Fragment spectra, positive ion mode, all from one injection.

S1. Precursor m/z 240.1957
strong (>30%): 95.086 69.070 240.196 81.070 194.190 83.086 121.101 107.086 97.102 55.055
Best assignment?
Ion C14H26NO2+, likely [M+H]+ of C14H25NO2; structure open. Eluted at 305 s.
Fragment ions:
  m/z 240.196 precursor
  m/z 194.190 C13H24N+ (loss of CH2O2)
  m/z 107.086 C8H11+
  m/z 97.102 C7H13+
  m/z 95.086 C7H11+
  m/z 83.086 C6H11+
  m/z 81.070 C6H9+
  m/z 69.070 C5H9+
  m/z 55.055 C4H7+

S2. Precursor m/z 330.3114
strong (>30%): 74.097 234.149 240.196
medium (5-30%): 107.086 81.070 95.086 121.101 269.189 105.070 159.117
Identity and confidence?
By mass alone: 107.086 C8H11+, 105.070 C8H9+, 95.086 C7H11+, 81.070 C6H9+. Eluted at 305 s.

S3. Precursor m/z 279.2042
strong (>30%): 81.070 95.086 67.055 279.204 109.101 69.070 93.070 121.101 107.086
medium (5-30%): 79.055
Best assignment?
Ion C14H28N2NaO2+, likely [M+Na]+ of C14H28N2O2; structure open. Class: Fatty Acyls. Another ion of the same compound would help confirm this. Eluted at 306 s.
Fragment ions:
  m/z 279.204 precursor
  m/z 109.101 C8H13+
  m/z 107.086 C8H11+
  m/z 95.086 C7H11+
  m/z 93.070 C7H9+
  m/z 81.070 C6H9+
  m/z 79.055 C6H7+
  m/z 69.070 C5H9+
  m/z 67.055 C5H7+

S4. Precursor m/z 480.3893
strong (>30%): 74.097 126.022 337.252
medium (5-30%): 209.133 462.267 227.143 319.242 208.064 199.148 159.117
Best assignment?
Unknown. Eluted at 308 s.

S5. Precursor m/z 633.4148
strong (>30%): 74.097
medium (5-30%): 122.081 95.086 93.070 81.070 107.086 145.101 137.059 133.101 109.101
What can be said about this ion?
By mass alone: 122.081 C4H12NO3+, 109.101 C8H13+, 107.086 C8H11+, 95.086 C7H11+, 93.070 C7H9+, 81.070 C6H9+. Eluted at 309 s.

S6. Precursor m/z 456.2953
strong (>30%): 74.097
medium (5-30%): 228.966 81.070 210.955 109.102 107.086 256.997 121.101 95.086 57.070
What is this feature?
Tentative composition C24H42NO7+. Eluted at 310 s.
Fragment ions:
  m/z 109.102 C8H13+
  m/z 107.086 C8H11+
  m/z 95.086 C7H11+
  m/z 81.070 C6H9+
  m/z 74.097 C4H12N+
  m/z 57.070 C4H9+

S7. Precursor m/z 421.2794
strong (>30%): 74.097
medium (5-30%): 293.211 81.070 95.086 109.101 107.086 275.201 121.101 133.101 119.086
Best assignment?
Tentative composition C21H41O8+. Another ion of the same compound would help confirm this. Eluted at 311 s.
Fragment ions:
  m/z 293.211 C18H29O3+
  m/z 275.201 C18H27O2+
  m/z 119.086 C9H11+
  m/z 109.101 C8H13+
  m/z 107.086 C8H11+
  m/z 95.086 C7H11+
  m/z 81.070 C6H9+

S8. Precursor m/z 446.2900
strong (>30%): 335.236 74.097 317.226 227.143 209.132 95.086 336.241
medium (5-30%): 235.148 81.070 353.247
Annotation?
[M+H-H2O]+ of C26H41NO6; a weak lead is 7-oxo-glycodeoxycholate, CC(CCC(=O)NCC(=O)O)C1CCC2C3C(=O)CC4CC(O)CCC4(C)C3CC(O)C12C or something close to it. Class: Steroids and steroid derivatives. Eluted at 313 s.
Possible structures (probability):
  7-oxo-glycodeoxycholate, CC(CCC(=O)NCC(=O)O)C1CCC2C3C(=O)CC4CC(O)CCC4(C)C3CC(O)C12C as [M+H-H2O]+: 27%
  CC(CCC(=O)NCC(=O)O)C1CCC2C3C(=O)C=C4CC(O)CCC4(C)C3CCC12C as [M+H]+: 5%
  other: 68%
Fragment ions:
  m/z 353.247 C24H33O2+ (loss of C2H7NO3)
  m/z 335.236 C24H31O+
  m/z 317.226 C24H29+
  m/z 235.148 C18H19+
  m/z 227.143 C16H19O+
  m/z 209.132 C16H17+
  m/z 95.086 C7H11+
  m/z 81.070 C6H9+
  m/z 74.097 C4H12N+

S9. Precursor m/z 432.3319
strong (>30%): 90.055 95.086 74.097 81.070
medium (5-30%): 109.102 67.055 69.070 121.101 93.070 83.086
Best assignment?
Tentative composition C23H46NO6+. Eluted at 313 s.
Fragment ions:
  m/z 109.102 C8H13+
  m/z 95.086 C7H11+
  m/z 93.070 C7H9+
  m/z 90.055 C3H8NO2+
  m/z 83.086 C6H11+
  m/z 81.070 C6H9+
  m/z 74.097 C4H12N+
  m/z 69.070 C5H9+
  m/z 67.055 C5H7+

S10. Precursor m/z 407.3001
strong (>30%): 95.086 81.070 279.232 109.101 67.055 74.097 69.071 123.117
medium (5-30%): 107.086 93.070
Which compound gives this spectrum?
A weak lead: MG 18:0;O3, C21H42O7, [M+H]+. Eluted at 314 s.
Fragment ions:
  m/z 279.232 C18H31O2+
  m/z 109.101 C8H13+
  m/z 107.086 C8H11+
  m/z 95.086 C7H11+
  m/z 93.070 C7H9+
  m/z 81.070 C6H9+
  m/z 69.071 C5H9+
  m/z 67.055 C5H7+

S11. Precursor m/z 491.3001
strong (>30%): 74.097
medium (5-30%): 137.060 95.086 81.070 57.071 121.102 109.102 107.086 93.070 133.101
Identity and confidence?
By mass alone: 137.060 C8H9O2+, 109.102 C8H13+, 107.086 C8H11+, 95.086 C7H11+, 93.070 C7H9+, 81.070 C6H9+. Eluted at 314 s.

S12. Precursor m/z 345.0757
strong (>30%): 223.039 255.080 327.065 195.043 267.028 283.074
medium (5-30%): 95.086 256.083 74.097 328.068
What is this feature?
Losses from the precursor: H2O to 327.065, C6H6 to 267.028. By mass alone: 95.086 C7H11+. Eluted at 315 s.

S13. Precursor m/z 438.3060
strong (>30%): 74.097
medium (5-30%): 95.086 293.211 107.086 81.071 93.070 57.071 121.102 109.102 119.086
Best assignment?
By mass alone: 119.086 C9H11+, 109.102 C8H13+, 107.086 C8H11+, 95.086 C7H11+, 93.070 C7H9+. Eluted at 316 s.

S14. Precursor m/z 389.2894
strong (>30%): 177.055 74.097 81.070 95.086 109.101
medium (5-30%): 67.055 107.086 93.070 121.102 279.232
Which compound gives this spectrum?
Composition C21H41O6+; not identified further. Another ion of the same compound would help confirm this. Eluted at 316 s.
Fragment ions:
  m/z 279.232 C18H31O2+
  m/z 109.101 C8H13+
  m/z 107.086 C8H11+
  m/z 95.086 C7H11+
  m/z 93.070 C7H9+
  m/z 81.070 C6H9+
  m/z 67.055 C5H7+

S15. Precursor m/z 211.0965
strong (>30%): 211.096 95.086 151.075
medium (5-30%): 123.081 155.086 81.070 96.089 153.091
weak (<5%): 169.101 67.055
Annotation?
Ion C11H15O4+, likely [M+H]+ of C11H14O4; structure open. Eluted at 317 s.
Possible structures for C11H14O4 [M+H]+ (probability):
  COC(=O)C12CCC(C(=O)C1=O)C2(C)C: 4%
  CC12C(=O)OC(=O)C1(C)C1CCCC2O1: 3%
  3,4-dimethoxybenzyl acetate, COc1ccc(COC(C)=O)cc1OC: 3%
  other: 90%
Fragment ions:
  m/z 211.096 precursor
  m/z 153.091 C9H13O2+ (loss of C2H2O2)
  m/z 151.075 C9H11O2+ (loss of C2H4O2)
  m/z 123.081 C8H11O+ (loss of C3H4O3)
  m/z 95.086 C7H11+
  m/z 81.070 C6H9+
  m/z 67.055 C5H7+

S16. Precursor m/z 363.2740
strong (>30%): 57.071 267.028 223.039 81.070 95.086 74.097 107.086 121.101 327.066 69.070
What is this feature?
By mass alone: 107.086 C8H11+, 95.086 C7H11+, 81.070 C6H9+. Eluted at 318 s.

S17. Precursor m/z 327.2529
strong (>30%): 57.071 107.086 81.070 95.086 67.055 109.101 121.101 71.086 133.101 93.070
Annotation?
Ion C19H35O4+, likely [M+H]+ of C19H34O4; structure open. Eluted at 318 s.
Fragment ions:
  m/z 109.101 C8H13+
  m/z 107.086 C8H11+
  m/z 95.086 C7H11+
  m/z 93.070 C7H9+
  m/z 81.070 C6H9+
  m/z 71.086 C5H11+
  m/z 67.055 C5H7+
  m/z 57.071 C4H9+

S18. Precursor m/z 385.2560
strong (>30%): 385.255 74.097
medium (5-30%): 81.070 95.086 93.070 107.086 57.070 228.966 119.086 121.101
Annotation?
By mass alone: 119.086 C9H11+, 107.086 C8H11+, 95.086 C7H11+, 93.070 C7H9+, 81.070 C6H9+. Eluted at 318 s.

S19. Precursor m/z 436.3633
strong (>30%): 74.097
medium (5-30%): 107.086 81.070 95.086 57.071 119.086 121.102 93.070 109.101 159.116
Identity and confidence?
By mass alone: 119.086 C9H11+, 109.101 C8H13+, 107.086 C8H11+, 95.086 C7H11+, 93.070 C7H9+, 81.070 C6H9+. Eluted at 318 s.

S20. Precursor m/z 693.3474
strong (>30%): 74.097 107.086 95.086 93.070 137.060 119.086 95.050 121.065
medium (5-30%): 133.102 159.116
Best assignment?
By mass alone: 137.060 C8H9O2+, 121.065 C8H9O+, 119.086 C9H11+, 107.086 C8H11+, 95.086 C7H11+, 93.070 C7H9+. Eluted at 319 s.

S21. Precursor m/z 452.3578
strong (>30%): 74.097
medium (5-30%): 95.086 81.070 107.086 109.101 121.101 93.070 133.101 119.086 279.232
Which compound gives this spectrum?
Candidate ion formulas, none certain: C23H50NO7+ 0.50. Assuming C23H50NO7+: fragments: 119.086 C9H11+, 109.101 C8H13+, 107.086 C8H11+, 95.086 C7H11+, 93.070 C7H9+, 81.070 C6H9+. Eluted at 319 s.

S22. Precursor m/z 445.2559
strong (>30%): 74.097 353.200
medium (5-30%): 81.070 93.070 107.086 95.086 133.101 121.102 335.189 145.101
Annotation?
By mass alone: 107.086 C8H11+, 95.086 C7H11+, 93.070 C7H9+, 81.070 C6H9+. Eluted at 320 s.

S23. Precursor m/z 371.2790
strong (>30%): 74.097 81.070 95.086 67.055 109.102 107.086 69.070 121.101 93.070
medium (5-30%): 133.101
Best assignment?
Composition C21H39O5+; not identified further. Eluted at 320 s.
Fragment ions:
  m/z 109.102 C8H13+
  m/z 107.086 C8H11+
  m/z 95.086 C7H11+
  m/z 93.070 C7H9+
  m/z 81.070 C6H9+
  m/z 69.070 C5H9+
  m/z 67.055 C5H7+

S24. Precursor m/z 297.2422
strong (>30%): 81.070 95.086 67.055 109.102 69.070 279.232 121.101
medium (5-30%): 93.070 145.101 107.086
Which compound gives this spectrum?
A weak lead: FA 18:1;O2, C18H34O4, [M+H-H2O]+. Eluted at 320 s.
Fragment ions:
  m/z 279.232 C18H31O2+ (loss of H2O)
  m/z 109.102 C8H13+
  m/z 107.086 C8H11+
  m/z 95.086 C7H11+
  m/z 93.070 C7H9+
  m/z 81.070 C6H9+
  m/z 69.070 C5H9+
  m/z 67.055 C5H7+

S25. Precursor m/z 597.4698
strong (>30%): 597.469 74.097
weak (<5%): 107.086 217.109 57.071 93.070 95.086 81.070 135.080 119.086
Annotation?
By mass alone: 135.080 C9H11O+, 119.086 C9H11+, 107.086 C8H11+, 95.086 C7H11+, 93.070 C7H9+, 81.070 C6H9+, 74.097 C4H12N+. Eluted at 320 s.

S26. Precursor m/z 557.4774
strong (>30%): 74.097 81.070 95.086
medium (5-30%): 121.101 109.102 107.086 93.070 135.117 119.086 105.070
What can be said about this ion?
By mass alone: 119.086 C9H11+, 109.102 C8H13+, 107.086 C8H11+, 105.070 C8H9+, 95.086 C7H11+, 93.070 C7H9+. Eluted at 321 s.

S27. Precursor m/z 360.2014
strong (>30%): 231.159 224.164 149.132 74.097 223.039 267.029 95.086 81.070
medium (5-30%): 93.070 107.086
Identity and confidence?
Tentative composition C17H30NO7+. Eluted at 321 s.
Fragment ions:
  m/z 231.159 C12H23O4+
  m/z 224.164 C13H22NO2+
  m/z 149.132 C11H17+
  m/z 107.086 C8H11+
  m/z 95.086 C7H11+
  m/z 93.070 C7H9+
  m/z 81.070 C6H9+
  m/z 74.097 C4H12N+

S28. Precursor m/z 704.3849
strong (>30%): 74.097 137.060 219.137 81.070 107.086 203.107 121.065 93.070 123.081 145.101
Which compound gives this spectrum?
Tentative composition C34H58NO14+. Eluted at 322 s.
Fragment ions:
  m/z 219.137 C14H19O2+
  m/z 203.107 C13H15O2+
  m/z 137.060 C8H9O2+
  m/z 123.081 C8H11O+
  m/z 121.065 C8H9O+
  m/z 107.086 C8H11+
  m/z 93.070 C7H9+
  m/z 81.070 C6H9+

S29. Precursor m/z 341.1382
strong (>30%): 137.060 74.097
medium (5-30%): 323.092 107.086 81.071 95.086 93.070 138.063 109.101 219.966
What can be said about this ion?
Tentative composition C20H21O5+. Eluted at 322 s.
Fragment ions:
  m/z 137.060 C8H9O2+
  m/z 109.101 C8H13+
  m/z 107.086 C8H11+
  m/z 95.086 C7H11+
  m/z 93.070 C7H9+
  m/z 81.071 C6H9+

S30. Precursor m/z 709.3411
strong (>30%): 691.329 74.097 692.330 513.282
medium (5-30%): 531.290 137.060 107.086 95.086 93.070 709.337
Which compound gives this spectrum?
Tentative composition C34H54NaO14+. Another ion of the same compound would help confirm this. Eluted at 322 s.
Fragment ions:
  m/z 709.337 precursor
  m/z 691.329 C34H52NaO13+ (loss of H2O)
  m/z 513.282 C28H42NaO7+
  m/z 137.060 C8H9O2+
  m/z 107.086 C8H11+
  m/z 95.086 C7H11+
  m/z 93.070 C7H9+

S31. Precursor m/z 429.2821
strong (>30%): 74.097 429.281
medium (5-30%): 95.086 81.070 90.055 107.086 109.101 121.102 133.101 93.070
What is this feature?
Composition C21H42NaO7+; not identified further. Another ion of the same compound would help confirm this. Eluted at 323 s.

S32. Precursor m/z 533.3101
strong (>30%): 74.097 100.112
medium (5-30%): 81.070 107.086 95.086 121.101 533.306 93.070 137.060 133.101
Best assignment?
Tentative composition C30H45O8+. Eluted at 323 s.
Fragment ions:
  m/z 533.306 precursor
  m/z 137.060 C8H9O2+
  m/z 107.086 C8H11+
  m/z 95.086 C7H11+
  m/z 93.070 C7H9+
  m/z 81.070 C6H9+

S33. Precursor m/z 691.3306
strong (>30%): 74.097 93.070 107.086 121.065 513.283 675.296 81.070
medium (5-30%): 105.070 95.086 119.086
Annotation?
By mass alone: 121.065 C8H9O+, 119.086 C9H11+, 107.086 C8H11+, 105.070 C8H9+, 95.086 C7H11+, 93.070 C7H9+, 81.070 C6H9+. Eluted at 324 s.

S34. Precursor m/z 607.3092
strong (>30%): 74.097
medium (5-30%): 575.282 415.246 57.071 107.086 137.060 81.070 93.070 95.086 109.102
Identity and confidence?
By mass alone: 137.060 C8H9O2+, 109.102 C8H13+, 107.086 C8H11+, 95.086 C7H11+, 93.070 C7H9+, 81.070 C6H9+. Eluted at 324 s.

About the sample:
Source given for the study: environmental samples
Instrument: Q Exactive HF
Preparation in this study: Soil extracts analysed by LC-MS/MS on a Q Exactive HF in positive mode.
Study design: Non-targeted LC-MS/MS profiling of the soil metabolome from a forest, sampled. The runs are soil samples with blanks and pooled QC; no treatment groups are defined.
Setting: forest
Method: positive mode LC-MS/MS, Q Exactive HF
Material: forest soil
Study: Tuebingen Forest Soil Meta-Metabolome
Keywords: Soil, Meta-Metabolome
Accession: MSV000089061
